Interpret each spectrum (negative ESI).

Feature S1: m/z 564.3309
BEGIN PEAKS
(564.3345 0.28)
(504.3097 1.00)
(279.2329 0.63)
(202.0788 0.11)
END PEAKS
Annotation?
Probably LPC 18:2, C26H50NO7P, as [M+HCOO]-. Confidence 0.82.
Annotated peaks: 564.3345 C27H51NO9P- (precursor); 504.3097 C25H47NO7P- (loss of C2H4O2); 279.2329 C18H31O2-

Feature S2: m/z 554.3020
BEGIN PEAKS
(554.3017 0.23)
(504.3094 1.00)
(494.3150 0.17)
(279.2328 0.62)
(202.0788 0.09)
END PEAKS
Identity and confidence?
Tentatively the lipid LPC 18:2 (C26H50NO7P, [M+Cl]-). Confidence 0.68.
Annotated peaks: 554.3017 C26H50ClNO7P- (precursor); 279.2328 C18H31O2-

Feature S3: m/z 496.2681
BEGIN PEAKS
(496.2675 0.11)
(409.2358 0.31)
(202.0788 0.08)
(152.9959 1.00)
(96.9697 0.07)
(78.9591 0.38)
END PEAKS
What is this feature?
Probably LPS 16:0, C22H44NO9P, as [M-H]-. Confidence 0.87.
Annotated peaks: 496.2675 C22H43NO9P- (precursor); 409.2358 C19H38O7P- (loss of C3H5NO2); 152.9959 C3H6O5P-; 96.9697 H2O4P-; 78.9591 O3P-

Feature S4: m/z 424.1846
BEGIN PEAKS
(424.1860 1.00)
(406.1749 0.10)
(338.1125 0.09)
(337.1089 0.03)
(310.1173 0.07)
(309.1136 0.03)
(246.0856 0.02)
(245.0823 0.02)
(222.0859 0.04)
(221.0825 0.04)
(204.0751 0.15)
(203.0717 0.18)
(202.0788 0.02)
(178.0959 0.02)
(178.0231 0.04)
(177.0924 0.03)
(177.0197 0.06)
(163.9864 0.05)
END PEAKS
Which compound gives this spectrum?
Ion formula C25H27O6-; adduct and structure open. The selected precursor is its M+1 isotope peak.

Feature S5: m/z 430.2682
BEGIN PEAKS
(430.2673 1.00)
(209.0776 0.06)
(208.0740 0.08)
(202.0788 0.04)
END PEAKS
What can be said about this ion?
C26H37O5-; most likely C26H38O5 as [M-H]-. No structure assigned. Class: Prenol lipids. The selected precursor is its M+1 isotope peak. Confidence 0.79.

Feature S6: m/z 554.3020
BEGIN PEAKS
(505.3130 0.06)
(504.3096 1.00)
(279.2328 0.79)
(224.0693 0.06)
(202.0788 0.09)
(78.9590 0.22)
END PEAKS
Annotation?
Probably LPC 18:2, C26H50NO7P, as [M+Cl]-. Confidence 0.70.
Annotated peaks: 279.2328 C18H31O2-

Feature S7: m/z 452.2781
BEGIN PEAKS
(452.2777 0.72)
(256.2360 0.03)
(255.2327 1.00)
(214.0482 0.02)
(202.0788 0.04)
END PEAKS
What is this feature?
Tentatively the lipid LPE 16:0 (C21H44NO7P, [M-H]-). Confidence 0.68.
Annotated peaks: 452.2777 C21H43NO7P- (precursor); 255.2327 C16H31O2-

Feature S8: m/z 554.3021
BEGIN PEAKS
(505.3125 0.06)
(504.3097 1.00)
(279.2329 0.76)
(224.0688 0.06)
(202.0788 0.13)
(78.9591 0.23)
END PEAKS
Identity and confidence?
Ion formula probably C26H50ClNO7P-. Class: Glycerophospholipids. Confidence 0.86.
Annotated peaks: 279.2329 C18H31O2-

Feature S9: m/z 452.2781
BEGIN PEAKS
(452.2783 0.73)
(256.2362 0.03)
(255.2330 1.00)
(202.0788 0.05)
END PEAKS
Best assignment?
Tentatively the lipid LPE 16:0 (C21H44NO7P, [M-H]-). Confidence 0.65.
Annotated peaks: 452.2783 C21H43NO7P- (precursor); 255.2330 C16H31O2-

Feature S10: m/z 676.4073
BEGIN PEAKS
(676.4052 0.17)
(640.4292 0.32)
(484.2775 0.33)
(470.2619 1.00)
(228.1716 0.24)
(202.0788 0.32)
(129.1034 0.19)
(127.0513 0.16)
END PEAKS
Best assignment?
Small ions: 129.1034 C6H13N2O-, 127.0513 C5H7N2O2-.

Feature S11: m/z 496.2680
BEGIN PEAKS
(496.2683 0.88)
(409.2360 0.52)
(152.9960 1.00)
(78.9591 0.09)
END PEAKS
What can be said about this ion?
Probably LPS 16:0, C22H44NO9P, as [M-H]-. Confidence 0.87.
Annotated peaks: 496.2683 C22H43NO9P- (precursor); 409.2360 C19H38O7P- (loss of C3H5NO2); 152.9960 C3H6O5P-; 78.9591 O3P-

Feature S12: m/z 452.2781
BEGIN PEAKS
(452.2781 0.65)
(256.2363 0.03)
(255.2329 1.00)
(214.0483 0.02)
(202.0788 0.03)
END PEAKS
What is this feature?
Tentatively the lipid LPE 16:0 (C21H44NO7P, [M-H]-). Confidence 0.68.
Annotated peaks: 452.2781 C21H43NO7P- (precursor); 255.2329 C16H31O2-

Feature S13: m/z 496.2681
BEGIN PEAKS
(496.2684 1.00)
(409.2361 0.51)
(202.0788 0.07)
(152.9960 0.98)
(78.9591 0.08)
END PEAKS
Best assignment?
Probably LPS 16:0, C22H44NO9P, as [M-H]-. Confidence 0.87.
Annotated peaks: 496.2684 C22H43NO9P- (precursor); 409.2361 C19H38O7P- (loss of C3H5NO2); 152.9960 C3H6O5P-; 78.9591 O3P-

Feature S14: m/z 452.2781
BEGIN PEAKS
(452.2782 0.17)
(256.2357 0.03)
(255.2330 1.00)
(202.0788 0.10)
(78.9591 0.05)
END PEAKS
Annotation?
Probably LPE 16:0, C21H44NO7P, as [M-H]-. Confidence 0.81.
Annotated peaks: 452.2782 C21H43NO7P- (precursor); 255.2330 C16H31O2-; 78.9591 O3P-

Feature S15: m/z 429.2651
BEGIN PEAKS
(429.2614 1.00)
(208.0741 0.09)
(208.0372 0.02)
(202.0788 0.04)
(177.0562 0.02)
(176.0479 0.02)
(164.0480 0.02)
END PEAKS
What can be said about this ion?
Candidate ion formulas, none certain: C26H37O5- 0.87. Top candidate: [M-H]- of C26H38O5.

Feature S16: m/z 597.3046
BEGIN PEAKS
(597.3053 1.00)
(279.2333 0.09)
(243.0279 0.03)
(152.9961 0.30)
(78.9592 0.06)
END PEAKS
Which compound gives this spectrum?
Probably LPI 18:1, C27H51O12P, as [M-H]-. Confidence 0.72.
Annotated peaks: 597.3053 C27H50O12P- (precursor); 279.2333 C18H31O2-; 243.0279 C6H12O8P-; 152.9961 C3H6O5P-; 78.9592 O3P-

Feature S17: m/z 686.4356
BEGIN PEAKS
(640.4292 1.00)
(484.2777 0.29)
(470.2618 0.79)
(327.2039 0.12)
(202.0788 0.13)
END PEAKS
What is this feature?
Ion formula probably C33H60N5O10-. Another ion of the same compound would help confirm this. Confidence 0.80.
Annotated peaks: 640.4292 C32H58N5O8- (loss of CH2O2); 484.2777 C22H38N5O7-; 470.2618 C21H36N5O7-; 327.2039 C15H27N4O4-

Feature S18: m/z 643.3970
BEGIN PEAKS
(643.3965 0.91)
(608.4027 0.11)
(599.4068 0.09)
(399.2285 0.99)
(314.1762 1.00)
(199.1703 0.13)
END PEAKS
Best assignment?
Candidate ion formulas, none certain: C36H55N2O8- 0.20.

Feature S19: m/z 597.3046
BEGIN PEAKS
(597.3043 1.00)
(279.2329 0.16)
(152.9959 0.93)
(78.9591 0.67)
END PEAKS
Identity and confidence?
Probably LPI 18:1, C27H51O12P, as [M-H]-. Confidence 0.72.
Annotated peaks: 597.3043 C27H50O12P- (precursor); 279.2329 C18H31O2-; 152.9959 C3H6O5P-; 78.9591 O3P-
